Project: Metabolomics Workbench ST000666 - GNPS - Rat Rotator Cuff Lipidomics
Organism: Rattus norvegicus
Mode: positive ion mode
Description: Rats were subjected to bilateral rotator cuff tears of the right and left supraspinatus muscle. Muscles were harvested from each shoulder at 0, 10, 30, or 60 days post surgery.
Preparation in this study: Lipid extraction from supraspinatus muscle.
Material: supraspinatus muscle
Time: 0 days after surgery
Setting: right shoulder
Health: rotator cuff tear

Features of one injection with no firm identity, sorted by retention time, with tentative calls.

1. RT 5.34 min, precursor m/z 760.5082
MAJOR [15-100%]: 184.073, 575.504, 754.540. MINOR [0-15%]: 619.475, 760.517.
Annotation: Ion formula C40H75NO10P+; adduct and structure open.

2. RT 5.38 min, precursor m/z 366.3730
MAJOR [15-100%]: 349.347 [C24H45O+ (loss of NH3)], 366.374 [precursor]. MINOR [0-15%]: 69.072, 83.087, 97.102 [C7H13+], 135.117 [C10H15+], 149.132 [C11H17+], 163.148 [C12H19+], 331.337 [C24H43+ (loss of H2O + NH3)], 340.357 [C22H46NO+ (loss of C2H2)].
Annotation: Tentatively the lipid FA 24:1 amide (C24H47NO, [M+H]+). Confidence 0.60.

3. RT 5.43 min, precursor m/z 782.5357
MAJOR [15-100%]: 184.073 [C5H15NO4P+], 701.559. MINOR [0-15%]: 185.075, 469.364, 599.504 [C39H67O4+], 641.502, 641.520, 651.532, 711.494 [C40H72O8P+ (loss of C3H5NO)], 711.529 [C41H76O7P+ (loss of C2HNO2)].
Annotation: Best ion formula, uncertain: C43H77NO9P+. Confidence 0.73.

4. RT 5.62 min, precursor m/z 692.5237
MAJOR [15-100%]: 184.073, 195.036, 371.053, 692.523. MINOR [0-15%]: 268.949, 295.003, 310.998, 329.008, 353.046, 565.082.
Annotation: Best ion formula, uncertain: C37H75NO8P+.

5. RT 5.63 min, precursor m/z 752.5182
MAJOR [15-100%]: 597.488, 719.572, 738.510 [C41H73NO8P+ (loss of CH2)], 752.522 [precursor]. MINOR [0-15%]: 146.982, 184.073 [C5H15NO4P+], 547.477, 569.456, 692.523, 693.445 [C39H66O8P+ (loss of C3H9N)].
Annotation: Probably PC 34:5, C42H74NO8P, as [M+H]+. Confidence 0.79.

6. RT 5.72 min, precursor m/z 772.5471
MAJOR [15-100%]: 184.073 [C5H15NO4P+], 756.554, 772.549 [precursor]. MINOR [0-15%]: 494.323.
Annotation: Probably PC 34:3;O, C42H78NO9P, as [M+H]+. Confidence 0.78.

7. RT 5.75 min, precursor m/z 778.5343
MAJOR [15-100%]: 651.535, 778.537 [precursor]. MINOR [0-15%]: 146.982, 184.073, 573.487, 595.468, 719.464 [C39H69NaO8P+ (loss of C3H9N)], 775.555.
Annotation: Probably PC 34:3, C42H78NO8P, as [M+Na]+. Confidence 0.72.

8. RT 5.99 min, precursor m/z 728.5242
MAJOR [15-100%]: 545.451, 587.493, 728.517 [precursor]. MINOR [0-15%]: 146.981 [C2H5NaO4P+], 184.072, 523.475, 585.482, 669.442 [C35H67NaO8P+ (loss of C3H9N)], 669.463.
Annotation: Likely formula C38H76NO8P ([M+Na]+, ion C38H76NNaO8P+). Confidence 0.70.
